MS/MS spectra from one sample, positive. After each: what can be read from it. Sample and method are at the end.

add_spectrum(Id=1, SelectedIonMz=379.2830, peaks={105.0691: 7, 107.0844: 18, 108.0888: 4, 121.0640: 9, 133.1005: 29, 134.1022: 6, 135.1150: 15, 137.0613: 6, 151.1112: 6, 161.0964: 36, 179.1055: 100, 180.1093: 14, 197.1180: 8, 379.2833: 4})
Likely formula C23H38O4 ([M+H]+, ion C23H39O4+). Elutes at 466 s.
Fragment ions: m/z 379.2833 C23H39O4+ precursor; m/z 179.1055 C11H15O2+; m/z 161.0964 C11H13O+; m/z 151.1112 C10H15O+; m/z 135.1150 C10H15+; m/z 133.1005 C10H13+; m/z 121.0640 C8H9O+; m/z 107.0844 C8H11+; m/z 105.0691 C8H9+
Chance of each structure for C23H38O4 [M+H]+: CCCCCCCCCCCC(=O)OC1CC(C)(C)C2=CC(=O)OC2(C)C1 (in silico), p=0.19; something else, p=0.81

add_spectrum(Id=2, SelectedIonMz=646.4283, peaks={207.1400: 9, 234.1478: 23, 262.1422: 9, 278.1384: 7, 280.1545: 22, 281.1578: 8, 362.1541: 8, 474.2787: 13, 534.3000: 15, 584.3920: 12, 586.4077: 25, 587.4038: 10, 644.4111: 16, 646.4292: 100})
Ion formula probably C35H61NNaO8+. A better scan would help confirm this. Elutes at 497 s.
Fragment ions: m/z 646.4292 C35H61NNaO8+ precursor; m/z 534.3000 C27H45NNaO8+; m/z 474.2787 C25H41NNaO6+; m/z 362.1541 C17H25NNaO6+; m/z 280.1545 C15H22NO4+; m/z 278.1384 C15H20NO4+; m/z 234.1478 C14H20NO2+

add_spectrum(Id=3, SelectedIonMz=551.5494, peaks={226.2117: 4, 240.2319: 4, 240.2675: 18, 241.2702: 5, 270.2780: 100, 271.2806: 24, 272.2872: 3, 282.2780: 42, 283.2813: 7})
Ion formula probably C35H71N2O2+. Elutes at 441 s.
Fragment ions: m/z 282.2780 C18H36NO+; m/z 270.2780 C17H36NO+; m/z 240.2675 C16H34N+
Chance of each structure for C35H70N2O2 [M+H]+: CCCCCCCCCCCCCCCN(CN(CCCCCCCCCCCCCCC)C(C)=O)C(C)=O (in silico), p=0.10; something else, p=0.90

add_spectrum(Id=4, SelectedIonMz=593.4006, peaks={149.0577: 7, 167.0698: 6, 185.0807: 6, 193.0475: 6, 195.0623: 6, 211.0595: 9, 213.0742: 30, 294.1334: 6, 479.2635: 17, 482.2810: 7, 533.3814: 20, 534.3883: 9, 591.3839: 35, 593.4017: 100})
The ion is C32H58NaO8+. Elutes at 525 s.
Fragment ions: m/z 593.4017 C32H58NaO8+ precursor; m/z 213.0742 C10H13O5+; m/z 211.0595 C10H11O5+; m/z 195.0623 C8H12NaO4+; m/z 185.0807 C9H13O4+; m/z 167.0698 C9H11O3+

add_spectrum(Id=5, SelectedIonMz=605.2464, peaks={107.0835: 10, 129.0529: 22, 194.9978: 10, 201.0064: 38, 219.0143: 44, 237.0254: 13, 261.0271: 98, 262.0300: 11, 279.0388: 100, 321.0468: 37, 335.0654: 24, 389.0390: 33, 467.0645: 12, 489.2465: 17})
No confident match or formula. Elutes at 234 s.

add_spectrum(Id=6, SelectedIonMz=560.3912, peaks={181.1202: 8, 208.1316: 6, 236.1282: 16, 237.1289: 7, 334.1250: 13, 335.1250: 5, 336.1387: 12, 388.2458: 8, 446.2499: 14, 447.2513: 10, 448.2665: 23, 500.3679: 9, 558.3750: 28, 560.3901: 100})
Likely formula C31H55NO6 ([M+Na]+, ion C31H55NNaO6+). A better scan would help confirm this. Elutes at 499 s.
Fragment ions: m/z 560.3901 C31H55NNaO6+ precursor; m/z 500.3679 C29H51NNaO4+ (C2H4O2 lost); m/z 448.2665 C23H39NNaO6+; m/z 446.2499 C23H37NNaO6+; m/z 388.2458 C21H35NNaO4+; m/z 336.1387 C15H23NNaO6+; m/z 334.1250 C15H21NNaO6+; m/z 236.1282 C13H18NO3+; m/z 208.1316 C12H18NO2+

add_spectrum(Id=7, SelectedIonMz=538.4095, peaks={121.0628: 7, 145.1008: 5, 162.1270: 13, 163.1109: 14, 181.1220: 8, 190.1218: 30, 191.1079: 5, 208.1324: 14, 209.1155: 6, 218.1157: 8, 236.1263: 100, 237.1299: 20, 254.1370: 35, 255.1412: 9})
Ion formula probably C31H56NO6+. Elutes at 503 s.
Fragment ions: m/z 254.1370 C13H20NO4+; m/z 236.1263 C13H18NO3+; m/z 218.1157 C13H16NO2+; m/z 209.1155 C12H17O3+; m/z 208.1324 C12H18NO2+; m/z 190.1218 C12H16NO+; m/z 181.1220 C11H17O2+; m/z 163.1109 C11H15O+; m/z 162.1270 C11H16N+; m/z 145.1008 C11H13+

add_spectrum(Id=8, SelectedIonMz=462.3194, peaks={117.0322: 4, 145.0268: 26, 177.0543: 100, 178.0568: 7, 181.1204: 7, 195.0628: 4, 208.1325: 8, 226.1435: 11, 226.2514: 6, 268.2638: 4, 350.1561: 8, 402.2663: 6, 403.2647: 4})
Ranked ion formulas (unconfirmed): C27H44NO5+, score 0.60. Under C27H44NO5+: fragment formulas: 268.2638 C17H34NO+, 226.2514 C15H32N+, 226.1435 C12H20NO3+, 208.1325 C12H18NO2+, 195.0628 C10H11O4+, 181.1204 C11H17O2+, 177.0543 C10H9O3+, 145.0268 C9H5O2+. Elutes at 402 s.

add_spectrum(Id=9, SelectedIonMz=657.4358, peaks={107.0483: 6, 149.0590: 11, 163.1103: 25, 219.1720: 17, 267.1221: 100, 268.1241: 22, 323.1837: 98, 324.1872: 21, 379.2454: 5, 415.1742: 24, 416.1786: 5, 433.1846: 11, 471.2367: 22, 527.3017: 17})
[M+H]+ of C39H60O8; best candidate, uncertain: CC(C)(C)c1cc(CCC(=O)OCC(CO)(CO)COC(=O)CCc2cc(C(C)(C)C)c(O)c(C(C)(C)C)c2)cc(C(C)(C)C)c1O. Elutes at 441 s.
Fragment ions: m/z 527.3017 C31H43O7+; m/z 471.2367 C27H35O7+; m/z 433.1846 C23H29O8+; m/z 415.1742 C23H27O7+; m/z 379.2454 C22H35O5+; m/z 323.1837 C18H27O5+; m/z 267.1221 C14H19O5+; m/z 219.1720 C15H23O+; m/z 163.1103 C11H15O+; m/z 149.0590 C9H9O2+; m/z 107.0483 C7H7O+
Chance of each structure for C39H60O8 [M+H]+: CC(C)(C)c1cc(CCC(=O)OCC(CO)(CO)COC(=O)CCc2cc(C(C)(C)C)c(O)c(C(C)(C)C)c2)cc(C(C)(C)C)c1O, p=0.65; CC(C)(C)c1cc(CCC(=O)OCC(C)(COC(=O)CCc2cc(C(C)(C)C)c(O)c(C(C)(C)C)c2)C(O)O)cc(C(C)(C)C)c1O, p=0.07; something else, p=0.28

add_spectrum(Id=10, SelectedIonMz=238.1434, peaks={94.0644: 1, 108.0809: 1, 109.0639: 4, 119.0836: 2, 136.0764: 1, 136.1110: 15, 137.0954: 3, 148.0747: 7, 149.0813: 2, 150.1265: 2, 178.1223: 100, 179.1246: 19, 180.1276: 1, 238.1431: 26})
Likely formula C13H19NO3 ([M+H]+, ion C13H20NO3+). Elutes at 259 s.
Fragment ions: m/z 238.1431 C13H20NO3+ precursor; m/z 178.1223 C11H16NO+ (C2H4O2 lost); m/z 148.0747 C9H10NO+ (C4H10O2 lost); m/z 136.1110 C9H14N+; m/z 109.0639 C7H9O+

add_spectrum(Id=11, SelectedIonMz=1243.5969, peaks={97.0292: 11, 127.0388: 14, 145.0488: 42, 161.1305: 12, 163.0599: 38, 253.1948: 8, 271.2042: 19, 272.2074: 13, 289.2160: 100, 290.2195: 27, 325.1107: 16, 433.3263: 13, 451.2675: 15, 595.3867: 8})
Tentatively CC1CCC2(OC1)OC1CC3C4CCC5CC(OC6OC(CO)C(O)C(OC7OC(CO)C(OC8OC(CO)C(O)C(OC9OC(CO)C(O)C(O)C9O)C8OC8OC(CO)C(O)C(O)C8O)C(O)C7O)C6O)C(O)CC5(C)C4CCC3(C)C1C2C or a related isomer (C57H94O29, [M+H]+). Elutes at 190 s.
Fragment ions: m/z 451.2675 C25H39O7+; m/z 433.3263 C27H45O4+; m/z 325.1107 C12H21O10+; m/z 289.2160 C19H29O2+; m/z 271.2042 C19H27O+; m/z 253.1948 C19H25+; m/z 163.0599 C6H11O5+; m/z 161.1305 C12H17+; m/z 145.0488 C6H9O4+; m/z 127.0388 C6H7O3+; m/z 97.0292 C5H5O2+

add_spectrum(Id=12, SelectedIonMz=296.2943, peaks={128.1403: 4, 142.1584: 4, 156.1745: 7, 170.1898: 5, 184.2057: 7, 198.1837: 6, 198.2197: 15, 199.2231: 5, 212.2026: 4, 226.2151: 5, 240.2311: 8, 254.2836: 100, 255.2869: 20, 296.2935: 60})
Likely formula C19H37NO ([M+H]+, ion C19H38NO+). Elutes at 449 s.
Fragment ions: m/z 296.2935 C19H38NO+ precursor; m/z 254.2836 C17H36N+ (C2H2O lost); m/z 240.2311 C15H30NO+ (C4H8 lost); m/z 226.2151 C14H28NO+ (C5H10 lost); m/z 198.2197 C13H28N+ (C6H10O lost); m/z 198.1837 C12H24NO+ (C7H14 lost); m/z 184.2057 C12H26N+; m/z 170.1898 C11H24N+; m/z 156.1745 C10H22N+; m/z 142.1584 C9H20N+
Chance of each structure for C19H37NO [M+H]+: CCCCCCCCC=CCCCCCCCNC(C)=O (in silico), p=0.19; something else, p=0.81

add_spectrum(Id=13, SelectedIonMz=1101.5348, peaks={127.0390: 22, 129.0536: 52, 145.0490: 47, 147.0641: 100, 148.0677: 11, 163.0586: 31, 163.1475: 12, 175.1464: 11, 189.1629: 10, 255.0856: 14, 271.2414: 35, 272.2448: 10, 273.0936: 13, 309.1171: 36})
Tentatively C=CC(C)(CCC=C(C)CCC=C(C)CCC=C(C)COC1OC(COC2OC(C)C(O)C(O)C2O)C(O)C(O)C1OC1OC(CO)C(O)C(O)C1O)OC1OC(CO)C(OC2OC(CO)C(O)C(O)C2O)C(O)C1O or a related isomer (C50H84O26, [M+H]+). Elutes at 219 s.
Fragment ions: m/z 309.1171 C12H21O9+; m/z 273.0936 C12H17O7+; m/z 271.2414 C20H31+; m/z 255.0856 C12H15O6+; m/z 189.1629 C14H21+; m/z 175.1464 C13H19+; m/z 163.1475 C12H19+; m/z 163.0586 C6H11O5+; m/z 147.0641 C6H11O4+; m/z 145.0490 C6H9O4+; m/z 129.0536 C6H9O3+; m/z 127.0390 C6H7O3+
Chance of each structure for C50H84O26 [M+H]+: C=CC(C)(CCC=C(C)CCC=C(C)CCC=C(C)COC1OC(COC2OC(C)C(O)C(O)C2O)C(O)C(O)C1OC1OC(CO)C(O)C(O)C1O)OC1OC(CO)C(O)C(O)C1OC1OC(CO)C(O)C(O)C1O, p=0.20; Capsianoside III, C=CC(C)(CCC=C(C)CCC=C(C)CCC=C(C)COC1OC(CO)C(O)C(O)C1OC1OC(COC2OC(C)C(O)C(O)C2O)C(O)C(O)C1O)OC1OC(CO)C(O)C(O)C1OC1OC(CO)C(O)C(O)C1O, p=0.17; C=CC(C)(CCC=C(C)CCC=C(C)CCC=C(C)COC1OC(COC2OC(C)C(O)C(O)C2O)C(O)C(O)C1OC1OC(CO)C(O)C(O)C1O)OC1OC(CO)C(OC2OC(CO)C(O)C(O)C2O)C(O)C1O, p=0.05; C=CC(C)(CCC=C(C)CCC=C(C)C(O)CC=C(C)COC1OC(COC2OC(C)C(O)C(O)C2O)C(OC2OC(C)C(O)C(O)C2O)C(O)C1O)OC1OC(CO)C(O)C(O)C1OC1OC(CO)C(O)C(O)C1O, p=0.04; something else, p=0.54

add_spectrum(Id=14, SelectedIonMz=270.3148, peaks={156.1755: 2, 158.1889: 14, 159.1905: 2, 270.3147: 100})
Likely Dimethyldioctylammonium, CCCCCCCC[N+](C)(C)CCCCCCCC (C18H40N, [M]+). Elutes at 324 s.
Fragment ions: m/z 270.3147 C18H40N+ precursor; m/z 158.1889 C10H24N+
Chance of each structure for C18H40N [M]+: Dimethyldioctylammonium, CCCCCCCC[N+](C)(C)CCCCCCCC, p=0.83; something else, p=0.17

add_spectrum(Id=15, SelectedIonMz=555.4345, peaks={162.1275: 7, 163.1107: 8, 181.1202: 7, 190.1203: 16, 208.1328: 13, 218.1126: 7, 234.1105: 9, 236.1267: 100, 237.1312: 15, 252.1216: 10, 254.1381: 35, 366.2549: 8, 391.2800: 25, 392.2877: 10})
Ion formula probably C31H59N2O6+. Another ion of the same compound would help confirm this. Elutes at 503 s.
Fragment ions: m/z 391.2800 C19H39N2O6+; m/z 254.1381 C13H20NO4+; m/z 252.1216 C13H18NO4+; m/z 236.1267 C13H18NO3+; m/z 234.1105 C13H16NO3+; m/z 208.1328 C12H18NO2+; m/z 190.1203 C12H16NO+; m/z 181.1202 C11H17O2+; m/z 163.1107 C11H15O+; m/z 162.1275 C11H16N+

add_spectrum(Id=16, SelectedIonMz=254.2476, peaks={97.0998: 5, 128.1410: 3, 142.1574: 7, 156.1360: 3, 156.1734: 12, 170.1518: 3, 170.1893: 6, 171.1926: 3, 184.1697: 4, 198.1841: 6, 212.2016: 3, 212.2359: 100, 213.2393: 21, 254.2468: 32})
Likely formula C16H31NO ([M+H]+, ion C16H32NO+). Elutes at 393 s.
Fragment ions: m/z 254.2468 C16H32NO+ precursor; m/z 212.2359 C14H30N+ (C2H2O lost); m/z 198.1841 C12H24NO+ (C4H8 lost); m/z 170.1893 C11H24N+ (C5H8O lost); m/z 156.1734 C10H22N+ (C6H10O lost); m/z 142.1574 C9H20N+; m/z 97.0998 C7H13+

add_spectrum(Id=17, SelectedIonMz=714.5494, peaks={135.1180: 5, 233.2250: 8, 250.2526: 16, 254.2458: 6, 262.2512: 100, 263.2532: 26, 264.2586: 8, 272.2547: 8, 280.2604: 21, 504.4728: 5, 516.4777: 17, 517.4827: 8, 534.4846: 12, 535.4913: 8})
Tentatively the lipid HexCer 34:2;O3 (C40H75NO9, [M+H]+). Elutes at 522 s.
Fragment ions: m/z 534.4846 C34H64NO3+; m/z 516.4777 C34H62NO2+; m/z 504.4728 C33H62NO2+; m/z 280.2604 C18H34NO+; m/z 262.2512 C18H32N+; m/z 254.2458 C16H32NO+; m/z 250.2526 C17H32N+; m/z 233.2250 C17H29+

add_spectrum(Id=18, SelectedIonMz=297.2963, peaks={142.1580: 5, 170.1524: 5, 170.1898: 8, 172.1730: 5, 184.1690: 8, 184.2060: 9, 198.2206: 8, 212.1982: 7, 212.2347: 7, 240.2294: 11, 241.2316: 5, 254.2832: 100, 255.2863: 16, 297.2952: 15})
Ion formula probably C19H38NO+. The selected precursor is its M+1 isotope peak. Elutes at 449 s.

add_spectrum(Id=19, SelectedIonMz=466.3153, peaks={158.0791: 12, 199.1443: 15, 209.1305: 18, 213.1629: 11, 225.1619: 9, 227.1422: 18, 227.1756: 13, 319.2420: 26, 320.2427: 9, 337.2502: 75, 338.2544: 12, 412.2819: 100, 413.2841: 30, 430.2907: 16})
Likely glycocholic acid, CC(CCC(=O)NCC(=O)O)C1CCC2C3C(O)CC4CC(O)CCC4(C)C3CC(O)C12C (C26H43NO6, [M+H]+). Elutes at 250 s.
Fragment ions: m/z 430.2907 C26H40NO4+ (2 H2O lost); m/z 412.2819 C26H38NO3+ (3 H2O lost); m/z 337.2502 C24H33O+; m/z 319.2420 C24H31+; m/z 227.1422 C16H19O+; m/z 225.1619 C17H21+; m/z 213.1629 C16H21+; m/z 209.1305 C16H17+; m/z 158.0791 C7H12NO3+
Chance of each structure for C26H43NO6 [M+H]+: glycocholic acid, CC(CCC(=O)NCC(=O)O)C1CCC2C3C(O)CC4CC(O)CCC4(C)C3CC(O)C12C, p=0.87; something else, p=0.13

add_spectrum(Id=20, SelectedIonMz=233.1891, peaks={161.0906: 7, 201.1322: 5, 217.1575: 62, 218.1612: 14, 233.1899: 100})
Likely formula C16H24O ([M+H]+, ion C16H25O+). Elutes at 384 s.
Fragment ions: m/z 233.1899 C16H25O+ precursor; m/z 217.1575 C15H21O+ (CH4 lost)

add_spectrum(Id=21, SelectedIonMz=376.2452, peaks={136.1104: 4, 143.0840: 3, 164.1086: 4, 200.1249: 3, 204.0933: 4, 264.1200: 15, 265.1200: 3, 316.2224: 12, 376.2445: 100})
Likely formula C20H35NO4 ([M+Na]+, ion C20H35NNaO4+). Elutes at 404 s.
Fragment ions: m/z 376.2445 C20H35NNaO4+ precursor; m/z 316.2224 C18H31NNaO2+ (C2H4O2 lost); m/z 264.1200 C12H19NNaO4+; m/z 200.1249 C8H19NNaO3+; m/z 143.0840 C11H11+; m/z 136.1104 C9H14N+

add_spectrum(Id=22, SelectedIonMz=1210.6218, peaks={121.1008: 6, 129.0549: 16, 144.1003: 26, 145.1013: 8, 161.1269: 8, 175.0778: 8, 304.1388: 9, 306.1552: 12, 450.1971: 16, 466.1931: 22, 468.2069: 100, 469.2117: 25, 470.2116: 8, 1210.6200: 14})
Ion formula probably C57H96NO26+. Elutes at 221 s.
Fragment ions: m/z 1210.6200 C57H96NO26+ precursor; m/z 468.2069 C19H34NO12+; m/z 466.1931 C19H32NO12+; m/z 450.1971 C19H32NO11+; m/z 306.1552 C13H24NO7+; m/z 304.1388 C13H22NO7+; m/z 144.1003 C7H14NO2+; m/z 129.0549 C6H9O3+; m/z 121.1008 C9H13+

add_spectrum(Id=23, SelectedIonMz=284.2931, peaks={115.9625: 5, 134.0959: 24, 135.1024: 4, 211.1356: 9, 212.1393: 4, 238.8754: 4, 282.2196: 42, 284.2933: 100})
Ion formula probably C18H38NO+. Elutes at 457 s.

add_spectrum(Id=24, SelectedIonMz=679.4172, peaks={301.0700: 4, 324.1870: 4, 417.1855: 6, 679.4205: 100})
[M+Na]+ of C39H60O8; best candidate, uncertain: CC(C)(C)c1cc(CCC(=O)OCC(CO)(CO)COC(=O)CCc2cc(C(C)(C)C)c(O)c(C(C)(C)C)c2)cc(C(C)(C)C)c1O. A better scan would help confirm this. Elutes at 441 s.
Fragment ions: m/z 679.4205 C39H60NaO8+ precursor; m/z 301.0700 C16H13O6+
Chance of each structure for C39H60O8 [M+Na]+: CC(C)(C)c1cc(CCC(=O)OCC(CO)(CO)COC(=O)CCc2cc(C(C)(C)C)c(O)c(C(C)(C)C)c2)cc(C(C)(C)C)c1O, p=0.56; something else, p=0.44

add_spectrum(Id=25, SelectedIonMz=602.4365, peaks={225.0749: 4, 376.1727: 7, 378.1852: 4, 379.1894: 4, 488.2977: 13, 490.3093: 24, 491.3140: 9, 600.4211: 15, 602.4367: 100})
Ion formula probably C34H61NNaO6+. A better scan would help confirm this. Elutes at 532 s.
Fragment ions: m/z 602.4367 C34H61NNaO6+ precursor; m/z 490.3093 C26H45NNaO6+; m/z 488.2977 C26H43NNaO6+; m/z 378.1852 C18H29NNaO6+; m/z 376.1727 C18H27NNaO6+; m/z 225.0749 C11H13O5+

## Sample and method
Sample origin: Capsicum annuum
Mass spectrometer: maXis
Preparation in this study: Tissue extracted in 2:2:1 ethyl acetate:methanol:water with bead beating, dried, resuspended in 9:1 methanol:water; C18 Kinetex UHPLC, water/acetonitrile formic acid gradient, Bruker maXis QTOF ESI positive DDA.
Method: maXis QTOF, C18, positive mode
Material: dry fruit
Data set: 3D Nightshade MaXis
Tags: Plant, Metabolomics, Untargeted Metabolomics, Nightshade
